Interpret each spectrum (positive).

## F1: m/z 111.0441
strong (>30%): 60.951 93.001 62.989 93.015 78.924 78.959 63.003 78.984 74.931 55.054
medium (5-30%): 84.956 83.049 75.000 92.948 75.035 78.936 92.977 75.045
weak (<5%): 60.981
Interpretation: Tentative composition C6H7O2+. Much of the strong signal is not assigned to this ion. tR 300 s.

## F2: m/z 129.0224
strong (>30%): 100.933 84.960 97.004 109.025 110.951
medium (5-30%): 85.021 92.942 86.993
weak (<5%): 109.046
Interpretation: Reads as inorganic or metal-containing ion. tR 256 s.

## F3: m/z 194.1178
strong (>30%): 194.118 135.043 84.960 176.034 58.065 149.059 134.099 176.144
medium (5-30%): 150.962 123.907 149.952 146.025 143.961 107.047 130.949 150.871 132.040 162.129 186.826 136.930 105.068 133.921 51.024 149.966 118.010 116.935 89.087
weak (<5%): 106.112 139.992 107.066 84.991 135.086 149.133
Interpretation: Likely formula C11H15NO2 ([M+H]+, ion C11H16NO2+). Much of the strong signal is not assigned to this ion. tR 355 s.

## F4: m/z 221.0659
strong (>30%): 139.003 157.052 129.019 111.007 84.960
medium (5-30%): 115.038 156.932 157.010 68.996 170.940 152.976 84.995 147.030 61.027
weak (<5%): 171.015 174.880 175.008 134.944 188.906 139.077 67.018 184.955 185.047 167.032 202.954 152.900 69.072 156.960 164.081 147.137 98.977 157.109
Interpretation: Likely formula C8H12O7 ([M+H]+, ion C8H13O7+). A better scan would help confirm this. tR 336 s.
Peak formulas, by exact mass: 147.030 = C5H7O5+ (loss of C3H6O2); 129.019 = C5H5O4+ (loss of C3H8O3); 115.038 = C5H7O3+; 111.007 = C5H3O3+; 68.996 = C3HO2+

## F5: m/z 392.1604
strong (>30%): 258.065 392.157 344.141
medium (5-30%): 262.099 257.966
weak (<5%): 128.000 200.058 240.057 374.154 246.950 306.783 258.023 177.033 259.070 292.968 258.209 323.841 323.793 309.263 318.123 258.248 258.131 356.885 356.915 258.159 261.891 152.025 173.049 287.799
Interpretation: Formula candidates: C22H22N3O4+, score 0.10. tR 287 s.

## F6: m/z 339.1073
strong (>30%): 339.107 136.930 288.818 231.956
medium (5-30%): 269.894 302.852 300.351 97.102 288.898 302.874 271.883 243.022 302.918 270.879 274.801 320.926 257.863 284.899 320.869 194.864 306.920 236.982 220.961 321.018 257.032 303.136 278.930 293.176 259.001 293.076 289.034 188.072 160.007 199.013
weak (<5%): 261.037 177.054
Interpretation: Neutral losses: C6H10O5 to 177.054. tR 337 s.

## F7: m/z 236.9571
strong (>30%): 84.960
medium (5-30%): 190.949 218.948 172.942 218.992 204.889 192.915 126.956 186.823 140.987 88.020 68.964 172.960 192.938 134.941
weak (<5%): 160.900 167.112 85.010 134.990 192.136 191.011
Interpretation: Neutral losses: H2O to 218.948, CH2O2 + H2O to 172.942. Formula candidates: C4H7KO7P+, score 0.12. tR 348 s.

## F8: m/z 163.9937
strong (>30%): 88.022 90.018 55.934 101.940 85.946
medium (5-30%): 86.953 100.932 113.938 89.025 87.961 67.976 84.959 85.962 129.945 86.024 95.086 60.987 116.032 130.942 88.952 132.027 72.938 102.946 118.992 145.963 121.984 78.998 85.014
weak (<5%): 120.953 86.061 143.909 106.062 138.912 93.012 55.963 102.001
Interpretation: Neutral losses: C6H6 to 85.946. tR 348 s.

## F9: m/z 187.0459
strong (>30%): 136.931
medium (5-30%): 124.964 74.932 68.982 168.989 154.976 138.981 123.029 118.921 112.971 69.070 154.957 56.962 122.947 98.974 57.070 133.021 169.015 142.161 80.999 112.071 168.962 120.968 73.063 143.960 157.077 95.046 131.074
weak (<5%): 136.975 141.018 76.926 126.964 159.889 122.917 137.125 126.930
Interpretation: Neutral losses: CH2O2 + H2O to 123.029. tR 323 s.

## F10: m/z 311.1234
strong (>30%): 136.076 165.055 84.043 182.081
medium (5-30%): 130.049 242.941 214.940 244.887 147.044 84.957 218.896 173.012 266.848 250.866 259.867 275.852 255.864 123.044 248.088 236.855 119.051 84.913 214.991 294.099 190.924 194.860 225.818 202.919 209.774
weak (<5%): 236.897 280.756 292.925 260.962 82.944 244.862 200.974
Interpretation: Likely Glutamyltyrosine, NC(CCC(=O)NC(Cc1ccc(O)cc1)C(=O)O)C(=O)O or a close isomer (C14H18N2O6, [M+H]+). tR 279 s.
Peak formulas, by exact mass: 294.099 = C14H16NO6+ (loss of NH3); 182.081 = C9H12NO3+; 165.055 = C9H9O3+; 147.044 = C9H7O2+; 136.076 = C8H10NO+; 130.049 = C5H8NO3+; 123.044 = C7H7O2+; 119.051 = C8H7O+
Structure candidates for C14H18N2O6 [M+H]+, most likely first: Glutamyltyrosine, NC(CCC(=O)NC(Cc1ccc(O)cc1)C(=O)O)C(=O)O: 0.45; alpha-Glutamyl-Tyrosine, NC(CCC(=O)O)C(=O)NC(Cc1ccc(O)cc1)C(=O)O: 0.11; tyrosylglutamic acid, NC(Cc1ccc(O)cc1)C(=O)NC(CCC(=O)O)C(=O)O: 0.05; none of these: 0.39

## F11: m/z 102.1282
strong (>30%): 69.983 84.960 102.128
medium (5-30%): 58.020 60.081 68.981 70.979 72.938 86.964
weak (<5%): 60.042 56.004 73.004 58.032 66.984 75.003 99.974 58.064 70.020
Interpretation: Ion formula C6H16N+; adduct and structure open. Much of the strong signal is not assigned to this ion. tR 307 s.

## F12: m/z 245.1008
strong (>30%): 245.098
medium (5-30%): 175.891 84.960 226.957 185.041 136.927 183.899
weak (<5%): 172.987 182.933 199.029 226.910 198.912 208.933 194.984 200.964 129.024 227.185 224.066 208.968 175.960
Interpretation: Ion formula C9H18NaO6+; adduct and structure open. This ion alone may not settle the call. tR 344 s.

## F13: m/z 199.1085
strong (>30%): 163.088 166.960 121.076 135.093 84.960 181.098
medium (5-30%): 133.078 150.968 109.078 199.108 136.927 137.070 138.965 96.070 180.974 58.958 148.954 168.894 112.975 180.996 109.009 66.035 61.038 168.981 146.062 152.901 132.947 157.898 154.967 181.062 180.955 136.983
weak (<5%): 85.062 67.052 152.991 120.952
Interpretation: Likely formula C9H14N2O3 ([M+H]+, ion C9H15N2O3+). tR 255 s.
Peak formulas, by exact mass: 199.108 = precursor; 181.098 = C9H13N2O2+ (loss of H2O); 163.088 = C9H11N2O+ (loss of 2 H2O); 135.093 = C8H11N2+ (loss of CH2O2 + H2O); 133.078 = C8H9N2+ (loss of CH6O3); 121.076 = C7H9N2+ (loss of C2H6O3); 109.078 = C6H9N2+ (loss of C3H6O3); 66.035 = C4H4N+

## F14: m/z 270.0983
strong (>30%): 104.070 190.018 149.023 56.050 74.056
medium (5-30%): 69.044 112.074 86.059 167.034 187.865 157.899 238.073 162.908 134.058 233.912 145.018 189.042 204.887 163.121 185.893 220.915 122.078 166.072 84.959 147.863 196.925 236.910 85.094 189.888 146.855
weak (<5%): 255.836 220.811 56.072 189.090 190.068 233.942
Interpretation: Tentative composition C12H16NO6+. tR 267 s.
Peak formulas, by exact mass: 238.073 = C11H12NO5+ (loss of CH4O); 167.034 = C8H7O4+; 166.072 = C5H12NO5+; 149.023 = C8H5O3+; 104.070 = C4H10NO2+; 86.059 = C4H8NO+; 56.050 = C3H6N+

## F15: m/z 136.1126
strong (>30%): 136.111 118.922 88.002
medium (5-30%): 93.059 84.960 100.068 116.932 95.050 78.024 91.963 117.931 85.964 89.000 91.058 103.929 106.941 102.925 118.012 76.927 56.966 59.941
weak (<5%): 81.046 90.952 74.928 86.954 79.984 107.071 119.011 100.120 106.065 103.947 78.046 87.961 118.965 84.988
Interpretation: Tentative composition C9H14N+. Much of the strong signal is not assigned to this ion. tR 316 s.

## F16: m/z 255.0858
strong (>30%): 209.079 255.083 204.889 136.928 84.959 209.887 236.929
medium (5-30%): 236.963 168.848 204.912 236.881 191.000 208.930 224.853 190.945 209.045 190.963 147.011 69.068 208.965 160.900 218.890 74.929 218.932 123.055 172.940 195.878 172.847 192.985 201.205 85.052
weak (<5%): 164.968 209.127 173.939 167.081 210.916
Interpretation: Neutral losses: CH2O2 to 209.079, C2H6O to 209.045. tR 353 s.

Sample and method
Species: Mus musculus
Instrument: 6545 Q-TOF LC/MS
This injection: material: bronchoalveolar lavage fluid; health: ARDS; latitude and longitude as deposited: 40.00 N, 83.02 W; extract: chloroform-methanol-water (1:3:1); treatment: ARDS, sham treatment
Data set: Untargeted metabolomics of mice BALF (treatment of ARDS with EVs) (POS mode 1E4 1E3)
